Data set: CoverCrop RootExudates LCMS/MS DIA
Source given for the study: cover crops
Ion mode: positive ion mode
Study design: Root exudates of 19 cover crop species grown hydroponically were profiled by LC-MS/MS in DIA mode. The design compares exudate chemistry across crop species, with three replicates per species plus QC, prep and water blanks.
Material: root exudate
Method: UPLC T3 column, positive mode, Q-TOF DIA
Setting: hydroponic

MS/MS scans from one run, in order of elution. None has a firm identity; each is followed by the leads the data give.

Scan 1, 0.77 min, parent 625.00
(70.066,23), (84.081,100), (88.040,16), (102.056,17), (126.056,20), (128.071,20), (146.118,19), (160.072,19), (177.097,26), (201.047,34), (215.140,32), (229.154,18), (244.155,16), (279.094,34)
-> Reads as inorganic or metal-containing ion. A better scan would help confirm this.

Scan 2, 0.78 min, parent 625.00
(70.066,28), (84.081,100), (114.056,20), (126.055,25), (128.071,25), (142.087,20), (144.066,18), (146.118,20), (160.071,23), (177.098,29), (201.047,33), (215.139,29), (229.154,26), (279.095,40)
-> Reads as inorganic or metal-containing ion. A better scan would help confirm this.

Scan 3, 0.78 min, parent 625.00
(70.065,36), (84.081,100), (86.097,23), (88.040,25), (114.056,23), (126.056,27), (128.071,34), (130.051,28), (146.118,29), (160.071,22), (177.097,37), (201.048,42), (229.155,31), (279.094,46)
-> Reads as inorganic or metal-containing ion. A better scan would help confirm this.

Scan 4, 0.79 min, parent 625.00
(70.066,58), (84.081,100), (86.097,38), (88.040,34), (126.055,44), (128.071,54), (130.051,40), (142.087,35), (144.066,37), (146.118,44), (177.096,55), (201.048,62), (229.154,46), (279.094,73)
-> Reads as inorganic or metal-containing ion. A better scan would help confirm this.

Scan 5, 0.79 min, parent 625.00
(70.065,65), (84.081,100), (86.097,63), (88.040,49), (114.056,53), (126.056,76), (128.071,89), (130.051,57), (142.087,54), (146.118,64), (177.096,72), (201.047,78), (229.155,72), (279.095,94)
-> Reads as inorganic or metal-containing ion. A better scan would help confirm this.

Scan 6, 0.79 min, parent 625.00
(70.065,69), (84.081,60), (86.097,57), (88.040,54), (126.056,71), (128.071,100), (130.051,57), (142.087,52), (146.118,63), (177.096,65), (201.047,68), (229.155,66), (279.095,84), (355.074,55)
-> Reads as inorganic or metal-containing ion. A better scan would help confirm this.

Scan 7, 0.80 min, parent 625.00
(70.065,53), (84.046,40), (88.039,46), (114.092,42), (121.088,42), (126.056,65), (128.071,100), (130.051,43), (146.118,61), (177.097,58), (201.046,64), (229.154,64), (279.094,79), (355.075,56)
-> Reads as inorganic or metal-containing ion. A better scan would help confirm this.

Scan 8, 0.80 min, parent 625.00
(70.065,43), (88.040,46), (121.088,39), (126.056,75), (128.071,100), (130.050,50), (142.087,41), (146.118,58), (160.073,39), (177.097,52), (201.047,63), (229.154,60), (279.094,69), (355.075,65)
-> Reads as inorganic or metal-containing ion. A better scan would help confirm this.

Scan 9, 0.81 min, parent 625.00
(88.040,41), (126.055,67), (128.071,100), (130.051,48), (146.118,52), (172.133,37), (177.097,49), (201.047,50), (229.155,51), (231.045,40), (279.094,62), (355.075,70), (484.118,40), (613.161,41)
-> Reads as inorganic or metal-containing ion. A better scan would help confirm this.

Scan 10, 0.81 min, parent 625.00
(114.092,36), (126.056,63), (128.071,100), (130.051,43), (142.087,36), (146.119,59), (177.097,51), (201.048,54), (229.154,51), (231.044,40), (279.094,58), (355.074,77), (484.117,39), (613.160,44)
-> Reads as inorganic or metal-containing ion. A better scan would help confirm this.

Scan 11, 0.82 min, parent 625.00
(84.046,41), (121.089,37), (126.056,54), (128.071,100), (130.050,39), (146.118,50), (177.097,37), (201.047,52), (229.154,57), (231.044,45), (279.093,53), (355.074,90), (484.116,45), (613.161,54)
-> Reads as inorganic or metal-containing ion. A better scan would help confirm this.

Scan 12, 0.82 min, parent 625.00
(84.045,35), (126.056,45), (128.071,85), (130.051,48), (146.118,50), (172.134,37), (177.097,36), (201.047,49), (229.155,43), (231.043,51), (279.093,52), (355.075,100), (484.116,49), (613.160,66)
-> Reads as inorganic or metal-containing ion. A better scan would help confirm this.

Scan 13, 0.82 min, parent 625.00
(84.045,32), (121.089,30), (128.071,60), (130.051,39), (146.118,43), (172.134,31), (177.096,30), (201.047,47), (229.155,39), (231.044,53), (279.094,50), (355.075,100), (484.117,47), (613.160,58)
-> Reads as inorganic or metal-containing ion. A better scan would help confirm this.

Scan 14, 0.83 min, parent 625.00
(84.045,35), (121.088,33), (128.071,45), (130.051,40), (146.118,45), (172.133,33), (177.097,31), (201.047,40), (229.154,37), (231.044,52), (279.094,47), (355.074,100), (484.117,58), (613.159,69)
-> Reads as inorganic or metal-containing ion. A better scan would help confirm this.

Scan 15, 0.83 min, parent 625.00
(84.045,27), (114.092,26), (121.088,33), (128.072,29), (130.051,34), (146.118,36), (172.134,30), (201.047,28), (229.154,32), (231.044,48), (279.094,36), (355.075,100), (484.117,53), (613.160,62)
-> Reads as inorganic or metal-containing ion. A better scan would help confirm this.

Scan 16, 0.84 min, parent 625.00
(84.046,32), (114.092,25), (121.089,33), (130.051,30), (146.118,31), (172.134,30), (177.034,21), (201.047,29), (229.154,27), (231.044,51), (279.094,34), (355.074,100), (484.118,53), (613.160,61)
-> Reads as inorganic or metal-containing ion. A better scan would help confirm this.

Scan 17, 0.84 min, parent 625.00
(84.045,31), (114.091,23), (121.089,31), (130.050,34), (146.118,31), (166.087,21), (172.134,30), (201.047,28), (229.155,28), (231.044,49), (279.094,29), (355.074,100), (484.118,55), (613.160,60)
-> Reads as inorganic or metal-containing ion. A better scan would help confirm this.

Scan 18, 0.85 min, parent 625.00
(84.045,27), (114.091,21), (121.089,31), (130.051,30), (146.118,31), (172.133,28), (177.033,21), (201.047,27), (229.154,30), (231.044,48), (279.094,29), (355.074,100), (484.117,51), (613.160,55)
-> Reads as inorganic or metal-containing ion. A better scan would help confirm this.

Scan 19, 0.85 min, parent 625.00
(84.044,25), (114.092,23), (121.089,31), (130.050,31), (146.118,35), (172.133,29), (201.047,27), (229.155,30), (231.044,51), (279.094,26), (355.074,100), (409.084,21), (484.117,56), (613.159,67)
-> Reads as inorganic or metal-containing ion. A better scan would help confirm this.

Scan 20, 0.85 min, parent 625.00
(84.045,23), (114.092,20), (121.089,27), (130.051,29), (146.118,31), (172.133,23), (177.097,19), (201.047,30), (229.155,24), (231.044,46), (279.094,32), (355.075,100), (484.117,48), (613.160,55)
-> Reads as inorganic or metal-containing ion. A better scan would help confirm this.

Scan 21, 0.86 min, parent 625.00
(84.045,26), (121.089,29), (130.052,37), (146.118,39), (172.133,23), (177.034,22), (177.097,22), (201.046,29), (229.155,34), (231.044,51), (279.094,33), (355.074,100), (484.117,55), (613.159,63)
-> Reads as inorganic or metal-containing ion. A better scan would help confirm this.

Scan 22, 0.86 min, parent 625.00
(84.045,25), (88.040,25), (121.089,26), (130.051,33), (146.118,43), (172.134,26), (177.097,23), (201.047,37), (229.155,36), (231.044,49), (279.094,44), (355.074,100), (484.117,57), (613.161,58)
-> Reads as inorganic or metal-containing ion. A better scan would help confirm this.

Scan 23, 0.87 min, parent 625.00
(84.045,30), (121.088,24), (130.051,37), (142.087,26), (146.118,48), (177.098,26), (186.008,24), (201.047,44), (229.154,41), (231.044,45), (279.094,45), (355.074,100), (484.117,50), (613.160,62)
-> Reads as inorganic or metal-containing ion. A better scan would help confirm this.

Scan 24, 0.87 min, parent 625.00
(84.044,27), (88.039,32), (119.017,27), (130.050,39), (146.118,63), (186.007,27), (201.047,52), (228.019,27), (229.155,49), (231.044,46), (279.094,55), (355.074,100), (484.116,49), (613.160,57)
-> Reads as inorganic or metal-containing ion. A better scan would help confirm this.

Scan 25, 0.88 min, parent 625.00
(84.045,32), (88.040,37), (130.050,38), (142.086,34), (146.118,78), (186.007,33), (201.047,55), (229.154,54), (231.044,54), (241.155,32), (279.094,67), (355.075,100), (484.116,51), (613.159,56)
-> Reads as inorganic or metal-containing ion. A better scan would help confirm this.

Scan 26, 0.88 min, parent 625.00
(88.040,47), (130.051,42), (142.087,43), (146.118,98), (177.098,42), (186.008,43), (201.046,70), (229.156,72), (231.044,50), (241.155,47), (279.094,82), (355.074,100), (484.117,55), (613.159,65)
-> Reads as inorganic or metal-containing ion. A better scan would help confirm this.

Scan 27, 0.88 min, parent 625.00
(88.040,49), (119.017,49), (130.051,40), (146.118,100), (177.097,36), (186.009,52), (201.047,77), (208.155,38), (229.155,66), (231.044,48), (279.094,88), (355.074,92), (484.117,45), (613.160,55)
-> Reads as inorganic or metal-containing ion. A better scan would help confirm this.

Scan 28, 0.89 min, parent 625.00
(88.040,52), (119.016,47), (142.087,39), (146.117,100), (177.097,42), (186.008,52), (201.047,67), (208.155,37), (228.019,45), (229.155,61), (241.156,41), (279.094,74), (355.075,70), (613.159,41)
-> Reads as inorganic or metal-containing ion. A better scan would help confirm this.

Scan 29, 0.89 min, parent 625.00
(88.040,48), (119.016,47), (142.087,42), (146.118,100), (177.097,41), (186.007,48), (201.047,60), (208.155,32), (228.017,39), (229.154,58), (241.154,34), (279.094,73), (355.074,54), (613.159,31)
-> Reads as inorganic or metal-containing ion. A better scan would help confirm this.
